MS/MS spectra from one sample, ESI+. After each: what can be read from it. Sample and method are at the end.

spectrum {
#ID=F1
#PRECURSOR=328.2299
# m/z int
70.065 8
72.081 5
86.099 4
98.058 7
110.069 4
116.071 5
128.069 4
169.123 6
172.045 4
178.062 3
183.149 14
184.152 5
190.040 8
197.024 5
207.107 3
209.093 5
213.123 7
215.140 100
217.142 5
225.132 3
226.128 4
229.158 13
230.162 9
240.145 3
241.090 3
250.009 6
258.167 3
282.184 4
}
Ion formula probably C21H30NO2+. The call may need more than this one scan. Some main peaks are unassigned, so the spectrum may be mixed. RT 135 s.

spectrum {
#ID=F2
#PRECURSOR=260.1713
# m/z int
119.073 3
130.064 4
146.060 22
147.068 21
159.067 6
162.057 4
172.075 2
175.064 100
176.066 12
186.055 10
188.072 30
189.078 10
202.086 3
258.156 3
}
Likely calcium adduct ion: CaC15H26N+. This scan alone may not settle the call. RT 249 s.

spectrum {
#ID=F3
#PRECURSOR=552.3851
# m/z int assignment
70.067 10 C4H8N+
86.098 6 C5H12N+
126.054 4
136.074 4
149.062 6
168.969 4
183.151 32 C10H19N2O+
184.151 16
211.147 51 C16H19+
212.149 9
213.123 4 C10H17N2O3+
229.155 100 C11H21N2O3+
230.159 20
245.112 4 C10H17N2O5+
257.112 4 C11H17N2O5+
275.086 4
306.214 7 C12H28N5O4+
308.189 6
309.888 4
310.102 5 C13H16N3O6+
310.180 4
322.182 6
324.222 13 C12H30N5O5+
325.230 4
342.243 12
351.132 5
365.173 4 C18H25N2O6+
421.264 4 C25H33N4O2+
}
Ion C28H50N5O6+, likely [M+H]+ of C28H49N5O6; structure open. RT 182 s.
Possible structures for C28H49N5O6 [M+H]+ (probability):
- CC(C)CC(N)C(=O)N1CCCC1C(=O)NC(CC(C)C)C(=O)N1CCCC1C(=O)NC(CC(C)C)C(=O)O, p=0.15
- CCC(C)C(N)C(=O)N1CCCC1C(=O)NC(C(=O)N1CCCC1C(=O)NC(C(=O)O)C(C)CC)C(C)CC (in silico), p=0.03
- other, p=0.82

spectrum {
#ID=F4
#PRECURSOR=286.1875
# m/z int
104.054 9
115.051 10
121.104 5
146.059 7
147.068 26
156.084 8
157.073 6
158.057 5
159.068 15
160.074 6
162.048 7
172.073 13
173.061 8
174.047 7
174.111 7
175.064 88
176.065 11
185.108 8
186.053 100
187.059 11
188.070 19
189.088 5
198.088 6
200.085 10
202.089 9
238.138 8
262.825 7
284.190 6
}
Likely calcium adduct ion: CaC17H28N+. This scan alone may not settle the call. RT 390 s.

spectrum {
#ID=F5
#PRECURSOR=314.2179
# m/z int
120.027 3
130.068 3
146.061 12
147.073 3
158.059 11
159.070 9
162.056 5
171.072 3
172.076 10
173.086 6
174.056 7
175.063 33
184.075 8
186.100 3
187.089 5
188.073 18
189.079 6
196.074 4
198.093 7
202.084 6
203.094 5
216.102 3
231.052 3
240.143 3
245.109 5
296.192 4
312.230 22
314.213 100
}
Likely magnesium adduct ion: MgC16H31N2ONa+. RT 292 s.

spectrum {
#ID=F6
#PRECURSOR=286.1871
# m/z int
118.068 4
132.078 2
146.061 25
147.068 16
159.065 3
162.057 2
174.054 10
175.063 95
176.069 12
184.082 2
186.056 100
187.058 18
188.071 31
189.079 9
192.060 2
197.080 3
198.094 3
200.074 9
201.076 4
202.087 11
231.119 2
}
Likely calcium adduct ion: CaC15H29NNa+. RT 296 s.

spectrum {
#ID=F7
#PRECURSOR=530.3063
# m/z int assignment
70.065 12 C4H8N+
120.083 5
127.086 26 C6H11N2O+
128.085 4
147.045 5 C9H7O2+
155.080 24
183.153 9
217.138 5
229.153 100 C11H21N2O3+
230.159 21
245.129 13 C14H17N2O2+
252.131 4
263.146 4 C12H23O6+
273.107 4 C11H17N2O6+
274.154 4
275.161 5 C12H23N2O5+
279.854 4
284.985 7
286.173 16
302.141 9 C17H20NO4+
347.048 4
365.210 5
369.167 4 C22H25O5+
376.226 5
383.229 15
399.195 4
444.233 5
477.171 5
}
Tentatively CCC(C)C(NC(=O)C1CCCN1C(=O)CNC(=O)C1CCCN1C(=O)C(N)Cc1ccccc1)C(=O)O or a related isomer (C27H39N5O6, [M+H]+). Class: Polypeptides. RT 164 s.
Possible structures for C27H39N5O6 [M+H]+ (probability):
- CCC(C)C(NC(=O)C1CCCN1C(=O)CNC(=O)C1CCCN1C(=O)C(N)Cc1ccccc1)C(=O)O, p=0.36
- CC(C)CC(NC(=O)C1CCCN1C(=O)CNC(=O)C1CCCN1C(=O)C(N)Cc1ccccc1)C(=O)O (in silico), p=0.08
- CCC(C)C(NC(=O)C1CCCN1C(=O)C(Cc1ccccc1)NC(=O)C1CCCN1C(=O)CN)C(=O)O, p=0.04
- other, p=0.52

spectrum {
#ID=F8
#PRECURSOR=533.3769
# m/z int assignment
81.067 6
83.088 10
93.071 5 C7H9+
95.058 7
97.061 13
107.088 12
109.103 12 C8H13+
111.083 12
113.098 7
121.105 9
125.096 10 C8H13O+
129.081 4
135.118 55 C10H15+
136.123 4
152.952 5
153.127 100 C10H17O+
154.132 10
163.149 81 C12H19+
164.152 14
171.141 41
172.142 18
181.160 84 C12H21O+
182.162 15
189.150 10 C10H21O3+
199.169 50 C12H23O2+
226.108 6
270.183 4
272.967 5
}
Ion C28H53O9+, likely [M+H]+ of C28H52O9; structure open. RT 351 s.
Possible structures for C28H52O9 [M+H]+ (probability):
- CCCCCCCCCC(CC(=O)O)OC(=O)CC(CCCCCCC)OC1OC(C)C(O)C(O)C1O, p=0.30
- CCCCCCCCCC(CC(=O)OC(CCCCCCC)CC(=O)O)OC1OC(C)C(O)C(O)C1O, p=0.25
- other, p=0.45

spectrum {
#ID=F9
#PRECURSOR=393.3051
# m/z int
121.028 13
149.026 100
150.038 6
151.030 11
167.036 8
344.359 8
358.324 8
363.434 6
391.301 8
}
Ion formula probably C24H41O4+. This scan alone may not settle the call. Some main peaks are unassigned, so the spectrum may be mixed. RT 428 s.

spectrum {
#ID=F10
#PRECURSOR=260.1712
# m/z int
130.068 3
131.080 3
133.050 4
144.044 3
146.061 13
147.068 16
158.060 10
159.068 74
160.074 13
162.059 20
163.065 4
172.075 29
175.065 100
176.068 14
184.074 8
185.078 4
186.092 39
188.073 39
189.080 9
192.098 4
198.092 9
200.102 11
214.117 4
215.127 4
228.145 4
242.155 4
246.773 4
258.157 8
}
Likely calcium adduct ion: CaC15H26N+. RT 217 s.

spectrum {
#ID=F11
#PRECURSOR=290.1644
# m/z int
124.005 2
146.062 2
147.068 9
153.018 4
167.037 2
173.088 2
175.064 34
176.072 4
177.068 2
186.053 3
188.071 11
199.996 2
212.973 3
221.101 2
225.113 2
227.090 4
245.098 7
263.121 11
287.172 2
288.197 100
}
Ion formula probably C14H20N5O2+. Some main peaks are unassigned, so the spectrum may be mixed. RT 319 s.

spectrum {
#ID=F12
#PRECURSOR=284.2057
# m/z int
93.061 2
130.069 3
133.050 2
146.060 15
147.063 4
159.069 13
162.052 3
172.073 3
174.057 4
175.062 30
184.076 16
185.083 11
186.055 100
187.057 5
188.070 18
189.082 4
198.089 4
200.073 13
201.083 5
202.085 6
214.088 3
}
Likely calcium adduct ion: CaC13H30N3O+. RT 288 s.

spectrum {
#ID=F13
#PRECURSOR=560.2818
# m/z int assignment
70.066 4 C4H8N+
120.083 5
121.091 2
141.104 11 C7H13N2O+
148.063 3
169.099 22 C8H13N2O2+
170.099 5
217.134 5 C13H17N2O+
245.116 100
246.118 11
316.170 4
392.182 5
}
Likely CC(N)C(=O)N1CCCC1C(=O)NC(Cc1ccccc1)C(=O)N1CCCC1C(=O)NC(CCC(=O)O)C(=O)O or a close isomer (C27H37N5O8, [M+H]+). RT 141 s.
Possible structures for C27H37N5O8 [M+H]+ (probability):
- CC(N)C(=O)N1CCCC1C(=O)NC(Cc1ccccc1)C(=O)N1CCCC1C(=O)NC(CCC(=O)O)C(=O)O, p=0.75
- other, p=0.25

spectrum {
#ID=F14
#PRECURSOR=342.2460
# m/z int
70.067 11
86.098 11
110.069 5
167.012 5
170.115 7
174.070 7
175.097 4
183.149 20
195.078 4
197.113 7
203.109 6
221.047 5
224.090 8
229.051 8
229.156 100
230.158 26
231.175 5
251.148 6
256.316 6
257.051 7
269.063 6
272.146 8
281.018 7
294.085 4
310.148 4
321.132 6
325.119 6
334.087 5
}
Ion formula probably C22H32NO2+. This scan alone may not settle the call. Some main peaks are unassigned, so the spectrum may be mixed. RT 145 s.

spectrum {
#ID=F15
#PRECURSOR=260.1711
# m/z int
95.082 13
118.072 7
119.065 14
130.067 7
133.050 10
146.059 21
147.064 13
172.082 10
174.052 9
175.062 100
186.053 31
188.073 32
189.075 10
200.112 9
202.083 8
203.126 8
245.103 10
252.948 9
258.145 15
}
Likely calcium adduct ion: CaC15H26N+. This scan alone may not settle the call. RT 346 s.

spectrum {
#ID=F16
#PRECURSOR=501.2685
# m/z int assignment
120.076 9 C3H10N3O2+
133.065 8 C9H9O+
155.084 24 C12H11+
167.077 16
180.040 7 C7H6N3O3+
183.149 9 C10H19N2O+
217.128 20 C8H17N4O3+
230.116 100
233.123 15 C8H17N4O4+
245.122 7
252.128 12 C7H18N5O5+
259.123 10
261.125 12
262.124 12 C18H16NO+
269.167 9 C17H21N2O+
291.184 8
302.152 17
313.162 8
316.170 7 C10H26N3O8+
318.152 7 C14H24NO7+
327.651 9
337.211 14
338.129 8 C10H20N5O8+
356.673 8
387.193 14
400.865 9
413.210 8 C17H29N6O6+ loss of C4H8O2
471.936 9
}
Ion formula probably C21H37N6O8+. The call may need more than this one scan. RT 170 s.

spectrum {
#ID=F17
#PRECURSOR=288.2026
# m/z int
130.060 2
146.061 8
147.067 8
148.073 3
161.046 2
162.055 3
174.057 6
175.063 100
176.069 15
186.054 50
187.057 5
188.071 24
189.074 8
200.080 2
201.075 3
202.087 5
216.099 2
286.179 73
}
Likely calcium adduct ion: CaC17H30N+. RT 294 s.

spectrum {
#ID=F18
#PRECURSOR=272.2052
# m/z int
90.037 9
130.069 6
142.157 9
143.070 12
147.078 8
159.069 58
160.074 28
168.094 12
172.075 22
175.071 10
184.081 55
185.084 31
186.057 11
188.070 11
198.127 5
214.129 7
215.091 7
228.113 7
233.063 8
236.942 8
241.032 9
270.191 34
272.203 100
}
Ion C18H26NO+, likely [M+H]+ of C18H25NO; structure open. RT 438 s.

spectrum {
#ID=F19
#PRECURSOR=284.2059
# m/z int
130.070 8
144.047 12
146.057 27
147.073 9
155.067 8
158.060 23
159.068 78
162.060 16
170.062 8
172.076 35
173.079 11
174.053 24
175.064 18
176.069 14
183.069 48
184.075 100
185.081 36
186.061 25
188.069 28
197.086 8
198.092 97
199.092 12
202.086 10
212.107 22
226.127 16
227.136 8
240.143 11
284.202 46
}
Likely calcium adduct ion: CaC15H32O2+. This scan alone may not settle the call. RT 264 s.

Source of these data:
Source: Pseudomonas aeruginosa
Acquired on: microTOF LC
Preparation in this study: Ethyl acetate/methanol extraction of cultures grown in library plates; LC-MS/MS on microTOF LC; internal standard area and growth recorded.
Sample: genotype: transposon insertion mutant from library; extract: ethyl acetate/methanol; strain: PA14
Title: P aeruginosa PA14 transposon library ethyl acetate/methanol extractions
Keywords: proteomics
